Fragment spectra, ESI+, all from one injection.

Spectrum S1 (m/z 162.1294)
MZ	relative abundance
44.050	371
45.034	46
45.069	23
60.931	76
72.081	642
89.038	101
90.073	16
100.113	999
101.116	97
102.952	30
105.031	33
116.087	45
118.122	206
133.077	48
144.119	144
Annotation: Neutral losses: H2O to 144.119. Fragments with one fitting formula: 72.081 C4H10N+, 44.050 C2H6N+.

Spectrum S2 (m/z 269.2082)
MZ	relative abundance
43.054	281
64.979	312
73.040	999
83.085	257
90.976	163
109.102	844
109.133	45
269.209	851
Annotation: Fragments with one fitting formula: 43.054 C3H7+.

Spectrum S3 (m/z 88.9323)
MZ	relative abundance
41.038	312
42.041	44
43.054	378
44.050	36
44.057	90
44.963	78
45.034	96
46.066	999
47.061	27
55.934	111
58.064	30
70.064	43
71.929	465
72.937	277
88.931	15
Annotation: Probably not a sample metabolite as such: iron adduct ion, FeHO2+. Confidence 0.97.

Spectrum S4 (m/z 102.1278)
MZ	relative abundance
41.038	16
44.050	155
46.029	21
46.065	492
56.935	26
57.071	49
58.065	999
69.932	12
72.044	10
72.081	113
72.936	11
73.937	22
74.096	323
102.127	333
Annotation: Likely Triethylamine, CCN(CC)CC (C6H15N, [M+H]+). Likely class: Organonitrogen compounds. Confidence 0.80.
Structure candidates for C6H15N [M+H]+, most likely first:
  Triethylamine, CCN(CC)CC 80%
  not listed 20%

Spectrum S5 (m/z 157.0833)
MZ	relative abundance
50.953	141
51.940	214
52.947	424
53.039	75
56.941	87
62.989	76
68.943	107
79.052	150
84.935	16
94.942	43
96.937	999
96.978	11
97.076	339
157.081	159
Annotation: Reads as inorganic or metal-containing ion. Confidence 0.80.

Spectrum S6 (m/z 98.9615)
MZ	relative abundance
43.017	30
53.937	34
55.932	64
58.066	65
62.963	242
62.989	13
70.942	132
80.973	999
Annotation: Reads as inorganic or metal-containing ion. Confidence 0.80.

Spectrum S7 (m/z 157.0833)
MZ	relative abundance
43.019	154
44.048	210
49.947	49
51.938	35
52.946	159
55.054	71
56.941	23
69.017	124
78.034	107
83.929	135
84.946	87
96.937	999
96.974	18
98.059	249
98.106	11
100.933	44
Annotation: Unknown.

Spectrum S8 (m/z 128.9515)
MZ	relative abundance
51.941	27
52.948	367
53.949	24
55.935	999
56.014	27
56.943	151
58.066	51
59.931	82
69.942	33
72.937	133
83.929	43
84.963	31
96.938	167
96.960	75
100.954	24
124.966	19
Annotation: Reads as inorganic or metal-containing ion. Confidence 0.80.

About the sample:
Source: Homo sapiens
MS platform: 6545 Q-TOF LC/MS
Project: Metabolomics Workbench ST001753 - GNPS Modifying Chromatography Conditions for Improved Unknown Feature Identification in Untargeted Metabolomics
Tags: GNPS
MassIVE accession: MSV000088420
